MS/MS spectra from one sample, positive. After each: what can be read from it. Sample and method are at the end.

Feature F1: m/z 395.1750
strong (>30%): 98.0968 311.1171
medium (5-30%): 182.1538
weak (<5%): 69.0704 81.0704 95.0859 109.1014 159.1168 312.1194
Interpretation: Small ions: 98.0968 C6H12N+. Retention time: 8.2 min.

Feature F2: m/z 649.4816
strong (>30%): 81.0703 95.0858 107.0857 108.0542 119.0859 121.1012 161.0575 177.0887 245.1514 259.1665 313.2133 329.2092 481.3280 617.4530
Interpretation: Small ions: 119.0859 C9H11+, 107.0857 C8H11+, 95.0858 C7H11+, 81.0703 C6H9+. Retention time: 8.3 min.

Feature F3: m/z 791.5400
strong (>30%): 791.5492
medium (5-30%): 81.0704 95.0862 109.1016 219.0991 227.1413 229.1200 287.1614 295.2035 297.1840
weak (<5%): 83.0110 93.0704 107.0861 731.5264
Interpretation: Small ions: 109.1016 C8H13+, 107.0861 C8H11+, 93.0704 C7H9+, 81.0704 C6H9+. Retention time: 8.3 min.

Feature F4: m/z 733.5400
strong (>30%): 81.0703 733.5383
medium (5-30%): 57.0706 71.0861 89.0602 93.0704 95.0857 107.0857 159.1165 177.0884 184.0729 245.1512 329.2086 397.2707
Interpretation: Small ions: 159.1165 C12H15+, 107.0857 C8H11+, 95.0857 C7H11+, 93.0704 C7H9+, 89.0602 C4H9O2+, 81.0703 C6H9+. Commonly read as 89.0602 (polyethylene glycol unit), though other structures fit. Retention time: 8.2 min.

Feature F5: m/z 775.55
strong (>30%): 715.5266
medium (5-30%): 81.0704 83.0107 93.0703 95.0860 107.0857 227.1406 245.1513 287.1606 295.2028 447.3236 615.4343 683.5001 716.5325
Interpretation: Small ions: 107.0857 C8H11+, 95.0860 C7H11+, 93.0703 C7H9+, 81.0704 C6H9+. Retention time: 8.3 min.

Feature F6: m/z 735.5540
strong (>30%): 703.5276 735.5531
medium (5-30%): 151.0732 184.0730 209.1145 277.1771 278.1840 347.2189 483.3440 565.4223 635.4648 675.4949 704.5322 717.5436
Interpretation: No confident match or formula. Retention time: 8.3 min.

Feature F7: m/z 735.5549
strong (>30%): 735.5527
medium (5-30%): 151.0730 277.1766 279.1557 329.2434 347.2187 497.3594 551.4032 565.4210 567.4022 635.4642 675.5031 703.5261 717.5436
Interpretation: Unassigned. Retention time: 8.3 min.

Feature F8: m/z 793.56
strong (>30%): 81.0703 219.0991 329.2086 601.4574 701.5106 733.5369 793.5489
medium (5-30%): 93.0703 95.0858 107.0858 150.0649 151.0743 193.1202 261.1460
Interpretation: Small ions: 107.0858 C8H11+, 95.0858 C7H11+, 93.0703 C7H9+, 81.0703 C6H9+. Retention time: 8.3 min.

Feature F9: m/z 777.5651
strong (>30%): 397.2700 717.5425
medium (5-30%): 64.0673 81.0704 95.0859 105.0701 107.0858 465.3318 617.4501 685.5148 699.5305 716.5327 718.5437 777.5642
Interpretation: Small ions: 107.0858 C8H11+, 105.0701 C8H9+, 95.0859 C7H11+, 81.0704 C6H9+. Retention time: 8.2 min.

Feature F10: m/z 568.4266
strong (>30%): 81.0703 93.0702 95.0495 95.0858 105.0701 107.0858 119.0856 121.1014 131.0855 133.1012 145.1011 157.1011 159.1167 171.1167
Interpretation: Small ions: 171.1167 C13H15+, 159.1167 C12H15+, 157.1011 C12H13+, 145.1011 C11H13+, 133.1012 C10H13+, 131.0855 C10H11+, 119.0856 C9H11+, 107.0858 C8H11+, 105.0701 C8H9+, 95.0858 C7H11+, 95.0495 C6H7O+, 93.0702 C7H9+, 81.0703 C6H9+. Retention time: 8.3 min.

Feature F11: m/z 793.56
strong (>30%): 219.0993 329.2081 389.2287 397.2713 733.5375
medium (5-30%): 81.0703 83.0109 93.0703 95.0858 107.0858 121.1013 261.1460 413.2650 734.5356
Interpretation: Small ions: 107.0858 C8H11+, 95.0858 C7H11+, 93.0703 C7H9+, 81.0703 C6H9+. Retention time: 8.3 min.

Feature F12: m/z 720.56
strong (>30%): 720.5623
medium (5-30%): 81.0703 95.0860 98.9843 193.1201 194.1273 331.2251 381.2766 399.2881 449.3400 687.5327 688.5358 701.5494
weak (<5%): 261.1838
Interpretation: Small ions: 95.0860 C7H11+, 81.0703 C6H9+. Retention time: 8.3 min.

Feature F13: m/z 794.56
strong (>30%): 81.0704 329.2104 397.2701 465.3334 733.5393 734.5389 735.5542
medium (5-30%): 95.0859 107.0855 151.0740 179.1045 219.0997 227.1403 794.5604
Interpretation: Small ions: 107.0855 C8H11+, 95.0859 C7H11+, 81.0704 C6H9+. Retention time: 8.2 min.

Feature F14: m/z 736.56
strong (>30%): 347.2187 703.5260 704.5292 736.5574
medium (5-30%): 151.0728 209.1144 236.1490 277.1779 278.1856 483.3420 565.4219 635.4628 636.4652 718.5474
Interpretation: No annotation. Retention time: 8.3 min.

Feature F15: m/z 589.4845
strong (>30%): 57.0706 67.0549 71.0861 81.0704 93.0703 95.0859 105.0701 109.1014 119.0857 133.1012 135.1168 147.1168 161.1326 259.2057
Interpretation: Small ions: 161.1326 C12H17+, 147.1168 C11H15+, 135.1168 C10H15+, 133.1012 C10H13+, 119.0857 C9H11+, 109.1014 C8H13+, 105.0701 C8H9+, 95.0859 C7H11+, 93.0703 C7H9+, 81.0704 C6H9+, 71.0861 C5H11+. Retention time: 8.2 min.

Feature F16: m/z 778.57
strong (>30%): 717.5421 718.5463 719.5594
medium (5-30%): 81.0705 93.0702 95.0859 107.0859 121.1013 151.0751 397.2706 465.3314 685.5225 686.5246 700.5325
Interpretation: Small ions: 107.0859 C8H11+, 95.0859 C7H11+, 93.0702 C7H9+. Retention time: 8.2 min.

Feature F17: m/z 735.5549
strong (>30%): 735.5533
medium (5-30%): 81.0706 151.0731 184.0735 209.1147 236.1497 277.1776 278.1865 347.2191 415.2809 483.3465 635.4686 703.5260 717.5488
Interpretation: No confident match or formula. Retention time: 8.2 min.

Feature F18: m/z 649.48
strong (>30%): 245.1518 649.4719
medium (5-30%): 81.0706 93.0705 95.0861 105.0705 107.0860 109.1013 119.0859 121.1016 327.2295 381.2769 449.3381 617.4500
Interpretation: Small ions: 119.0859 C9H11+, 109.1013 C8H13+, 107.0860 C8H11+, 95.0861 C7H11+. Retention time: 8.2 min.

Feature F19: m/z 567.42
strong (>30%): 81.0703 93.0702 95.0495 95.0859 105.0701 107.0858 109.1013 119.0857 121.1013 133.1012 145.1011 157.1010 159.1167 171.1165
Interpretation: Small ions: 171.1165 C13H15+, 159.1167 C12H15+, 157.1010 C12H13+, 145.1011 C11H13+, 133.1012 C10H13+, 119.0857 C9H11+, 109.1013 C8H13+, 107.0858 C8H11+, 105.0701 C8H9+, 95.0859 C7H11+, 95.0495 C6H7O+, 93.0702 C7H9+, 81.0703 C6H9+. Retention time: 8.3 min.

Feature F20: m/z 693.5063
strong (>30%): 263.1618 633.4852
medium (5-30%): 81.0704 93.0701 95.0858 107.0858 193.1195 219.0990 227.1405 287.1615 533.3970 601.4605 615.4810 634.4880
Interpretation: Small ions: 107.0858 C8H11+, 95.0858 C7H11+, 93.0701 C7H9+, 81.0704 C6H9+. Retention time: 8.3 min.

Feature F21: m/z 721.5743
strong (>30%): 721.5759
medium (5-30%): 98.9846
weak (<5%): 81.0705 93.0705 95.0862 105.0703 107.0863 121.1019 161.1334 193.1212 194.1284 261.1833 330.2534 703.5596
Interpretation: Small ions: 105.0703 C8H9+, 93.0705 C7H9+. Retention time: 8.2 min.

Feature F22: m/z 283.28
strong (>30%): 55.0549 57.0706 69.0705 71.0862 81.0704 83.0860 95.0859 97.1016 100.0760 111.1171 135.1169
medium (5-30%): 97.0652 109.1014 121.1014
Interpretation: Small ions: 83.0860 C6H11+, 81.0704 C6H9+. Retention time: 8.2 min.

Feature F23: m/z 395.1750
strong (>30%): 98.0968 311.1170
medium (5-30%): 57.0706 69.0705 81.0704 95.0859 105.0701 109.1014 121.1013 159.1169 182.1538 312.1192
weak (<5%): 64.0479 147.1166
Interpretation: Small ions: 159.1169 C12H15+, 109.1014 C8H13+, 105.0701 C8H9+, 98.0968 C6H12N+, 95.0859 C7H11+, 81.0704 C6H9+. Retention time: 8.3 min.

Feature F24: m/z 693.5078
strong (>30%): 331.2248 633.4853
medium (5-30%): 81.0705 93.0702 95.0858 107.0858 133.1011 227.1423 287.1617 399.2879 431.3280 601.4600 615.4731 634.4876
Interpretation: Small ions: 133.1011 C10H13+, 107.0858 C8H11+, 95.0858 C7H11+, 93.0702 C7H9+, 81.0705 C6H9+. Retention time: 8.2 min.

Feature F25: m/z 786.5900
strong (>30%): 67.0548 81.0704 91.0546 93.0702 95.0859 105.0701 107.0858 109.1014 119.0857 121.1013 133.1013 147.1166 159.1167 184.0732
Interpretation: Small ions: 159.1167 C12H15+, 147.1166 C11H15+, 133.1013 C10H13+, 119.0857 C9H11+, 109.1014 C8H13+, 107.0858 C8H11+, 105.0701 C8H9+, 95.0859 C7H11+, 93.0702 C7H9+, 91.0546 C7H7+, 81.0704 C6H9+. Commonly read as 91.0546 (benzyl or tropylium), though other structures fit. Retention time: 8.2 min.

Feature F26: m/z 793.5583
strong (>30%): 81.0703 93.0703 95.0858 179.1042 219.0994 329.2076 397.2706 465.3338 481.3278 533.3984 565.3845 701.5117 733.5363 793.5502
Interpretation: Small ions: 95.0858 C7H11+, 93.0703 C7H9+, 81.0703 C6H9+. Retention time: 8.2 min.

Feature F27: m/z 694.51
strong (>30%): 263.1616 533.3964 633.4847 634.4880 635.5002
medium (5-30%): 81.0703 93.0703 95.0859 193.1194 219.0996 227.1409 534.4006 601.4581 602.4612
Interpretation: Ion C42H70NaO6+, likely [M+Na]+ of C42H70O6; structure open. The selected precursor is its M+1 isotope peak. Confidence 0.83. Retention time: 8.3 min.

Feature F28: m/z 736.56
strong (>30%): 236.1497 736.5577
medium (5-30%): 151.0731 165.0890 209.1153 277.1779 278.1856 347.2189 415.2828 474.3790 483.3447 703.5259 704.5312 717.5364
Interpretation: No confident match or formula. Retention time: 8.2 min.

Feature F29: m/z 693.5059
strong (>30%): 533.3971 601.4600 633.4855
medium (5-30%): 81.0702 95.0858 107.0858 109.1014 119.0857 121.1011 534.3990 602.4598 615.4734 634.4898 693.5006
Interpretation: Small ions: 119.0857 C9H11+, 109.1014 C8H13+, 107.0858 C8H11+, 95.0858 C7H11+, 81.0702 C6H9+. Retention time: 8.4 min.

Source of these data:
Species: Euphorbiaceae
Acquired on: Q-Exactive Plus
Preparation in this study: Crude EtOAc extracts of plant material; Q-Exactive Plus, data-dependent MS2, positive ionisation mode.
Extract: ethyl acetate
Method: Q-Exactive Plus, ddMS2, positive mode
Material: plant crude extract
Setting: New Caledonia
Project: New Caledonian Euphorbiaceae part1
